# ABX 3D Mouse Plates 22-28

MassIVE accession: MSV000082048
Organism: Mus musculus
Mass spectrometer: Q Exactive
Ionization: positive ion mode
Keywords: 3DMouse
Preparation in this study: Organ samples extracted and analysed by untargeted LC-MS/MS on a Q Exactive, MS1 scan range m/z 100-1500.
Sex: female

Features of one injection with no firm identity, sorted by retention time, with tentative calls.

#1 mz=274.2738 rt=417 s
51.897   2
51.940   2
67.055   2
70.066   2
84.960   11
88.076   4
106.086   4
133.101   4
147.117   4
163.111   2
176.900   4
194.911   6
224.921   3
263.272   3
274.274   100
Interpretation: Ion formula probably C16H36NO2+.

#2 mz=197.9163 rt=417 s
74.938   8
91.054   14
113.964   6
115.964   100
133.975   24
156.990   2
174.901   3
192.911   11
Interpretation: Reads as inorganic or metal-containing ion.

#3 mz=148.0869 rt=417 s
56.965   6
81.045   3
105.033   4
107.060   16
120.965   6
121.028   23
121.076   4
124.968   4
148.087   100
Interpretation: The ion is C8H10N3+.

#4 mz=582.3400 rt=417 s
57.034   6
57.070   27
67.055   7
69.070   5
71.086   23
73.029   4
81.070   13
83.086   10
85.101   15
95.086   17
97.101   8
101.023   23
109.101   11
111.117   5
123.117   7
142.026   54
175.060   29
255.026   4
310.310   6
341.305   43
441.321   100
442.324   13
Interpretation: Tentatively the lipid PE 22:1;O2 (C27H52NO10P, [M+H]+).
Annotated peaks: m/z 57.034 C3H5O+; m/z 57.070 C4H9+; m/z 67.055 C5H7+; m/z 69.070 C5H9+; m/z 71.086 C5H11+; m/z 81.070 C6H9+; m/z 83.086 C6H11+; m/z 85.101 C6H13+; m/z 95.086 C7H11+; m/z 97.101 C7H13+; m/z 101.023 C4H5O3+; m/z 109.101 C8H13+; m/z 111.117 C8H15+; m/z 123.117 C9H15+; m/z 142.026 C2H9NO4P+; m/z 175.060 C7H11O5+; m/z 255.026 C7H12O8P+; m/z 310.310 C20H40NO+; m/z 341.305 C21H41O3+; m/z 441.321 C25H45O6+

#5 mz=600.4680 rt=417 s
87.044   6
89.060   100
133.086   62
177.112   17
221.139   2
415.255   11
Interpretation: [M+NH4]+ of C30H62O10; probably Polidocanol, CCCCCCCCCCCCOCCOCCOCCOCCOCCOCCOCCOCCOCCO or a near isomer. Likely class: Organooxygen compounds.
Annotated peaks: m/z 87.044 C4H7O2+; m/z 89.060 C4H9O2+; m/z 133.086 C6H13O3+; m/z 177.112 C8H17O4+; m/z 415.255 C18H39O10+
Candidates for C30H62O10 [M+NH4]+, with the chance of each: Polidocanol, CCCCCCCCCCCCOCCOCCOCCOCCOCCOCCOCCOCCOCCO (86%); none of these (14%)

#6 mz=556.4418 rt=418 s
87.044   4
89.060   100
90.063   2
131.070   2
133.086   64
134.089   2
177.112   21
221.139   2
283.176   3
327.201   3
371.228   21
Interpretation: [M+NH4]+ of C28H58O9; probably Octaethylene glycol monododecyl ether, CCCCCCCCCCCCOCCOCCOCCOCCOCCOCCOCCOCCO or a near isomer. Likely class: Organooxygen compounds.
Annotated peaks: m/z 87.044 C4H7O2+; m/z 89.060 C4H9O2+; m/z 133.086 C6H13O3+; m/z 177.112 C8H17O4+; m/z 371.228 C16H35O9+
Candidates for C28H58O9 [M+NH4]+, with the chance of each: Octaethylene glycol monododecyl ether, CCCCCCCCCCCCOCCOCCOCCOCCOCCOCCOCCOCCO (75%); none of these (25%)

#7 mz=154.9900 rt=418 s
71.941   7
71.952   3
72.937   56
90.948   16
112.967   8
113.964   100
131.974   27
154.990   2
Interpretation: Reads as inorganic or metal-containing ion.

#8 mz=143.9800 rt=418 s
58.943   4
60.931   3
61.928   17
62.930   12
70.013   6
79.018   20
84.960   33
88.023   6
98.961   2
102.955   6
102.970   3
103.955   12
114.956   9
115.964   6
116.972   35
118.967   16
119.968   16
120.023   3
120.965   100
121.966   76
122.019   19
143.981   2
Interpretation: Reads as inorganic or metal-containing ion.

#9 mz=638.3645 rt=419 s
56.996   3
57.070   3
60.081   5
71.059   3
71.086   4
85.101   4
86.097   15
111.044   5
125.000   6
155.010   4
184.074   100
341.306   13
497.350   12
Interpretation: Ion formula probably C30H57NO11P+. This scan alone may not settle the call.
Annotated peaks: m/z 60.081 C3H10N+; m/z 71.086 C5H11+; m/z 85.101 C6H13+; m/z 86.097 C5H12N+; m/z 111.044 C6H7O2+; m/z 125.000 C2H6O4P+; m/z 155.010 C3H8O5P+; m/z 184.074 C5H15NO4P+; m/z 341.306 C21H41O3+

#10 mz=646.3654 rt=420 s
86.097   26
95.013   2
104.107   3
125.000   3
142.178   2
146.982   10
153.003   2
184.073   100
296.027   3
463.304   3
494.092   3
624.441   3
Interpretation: Ion formula probably C30H58NNaO10P+.
Annotated peaks: m/z 86.097 C5H12N+; m/z 146.982 C2H5NaO4P+

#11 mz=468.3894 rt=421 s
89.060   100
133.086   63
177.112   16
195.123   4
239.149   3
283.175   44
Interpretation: C24H54NO7+; most likely C24H50O7 as [M+NH4]+. No structure assigned. Likely class: Organooxygen compounds.
Annotated peaks: m/z 283.175 C12H27O7+
Candidates for C24H50O7 [M+NH4]+, with the chance of each: Hexaethylene glycol monododecyl ether, CCCCCCCCCCCCOCCOCCOCCOCCOCCOCCO (38%); CCCCCCCCCCC(C)OCCOCCOCCOCCOCCOCCO (in silico) (5%); none of these (57%)

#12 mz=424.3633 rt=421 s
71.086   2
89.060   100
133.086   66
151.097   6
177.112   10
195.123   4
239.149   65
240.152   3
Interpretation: [M+NH4]+ of C22H46O6; probably Laureth-5, CCCCCCCCCCCCOCCOCCOCCOCCOCCO or a near isomer. Likely class: Organooxygen compounds.
Annotated peaks: m/z 151.097 C6H15O4+; m/z 195.123 C8H19O5+; m/z 239.149 C10H23O6+
Candidates for C22H46O6 [M+NH4]+, with the chance of each: Laureth-5, CCCCCCCCCCCCOCCOCCOCCOCCOCCO (49%); CCCCCCCCCCC(C)OCCOCCOCCOCCOCCO (17%); CCCCCCCCCC(CC)OCCOCCOCCOCCOCCO (9%); CCCCCCCC(CCCC)OCCOCCOCCOCCOCCO (4%); none of these (21%)

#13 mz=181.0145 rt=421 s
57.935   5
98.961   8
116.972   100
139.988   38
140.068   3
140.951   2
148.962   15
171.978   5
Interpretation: Reads as inorganic or metal-containing ion.

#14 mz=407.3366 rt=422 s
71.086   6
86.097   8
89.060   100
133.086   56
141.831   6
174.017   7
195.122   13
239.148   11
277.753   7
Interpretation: [M+H]+ of C22H46O6; probably Laureth-5, CCCCCCCCCCCCOCCOCCOCCOCCOCCO or a near isomer. Likely class: Organooxygen compounds.
Annotated peaks: m/z 71.086 C5H11+; m/z 195.122 C8H19O5+
Candidates for C22H46O6 [M+H]+, with the chance of each: Laureth-5, CCCCCCCCCCCCOCCOCCOCCOCCOCCO (73%); none of these (27%)

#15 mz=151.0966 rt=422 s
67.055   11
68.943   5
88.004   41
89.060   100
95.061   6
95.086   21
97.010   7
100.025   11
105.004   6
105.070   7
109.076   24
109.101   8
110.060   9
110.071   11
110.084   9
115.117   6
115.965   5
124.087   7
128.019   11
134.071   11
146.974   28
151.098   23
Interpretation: Mass differences fit NH3 to 134.071. Small ions: 134.071 C7H8N3+, 124.087 C6H10N3+, 110.071 C5H8N3+, 109.076 C6H9N2+, 95.061 C5H7N2+, 89.060 C4H9O2+. No formula scored well. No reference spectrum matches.
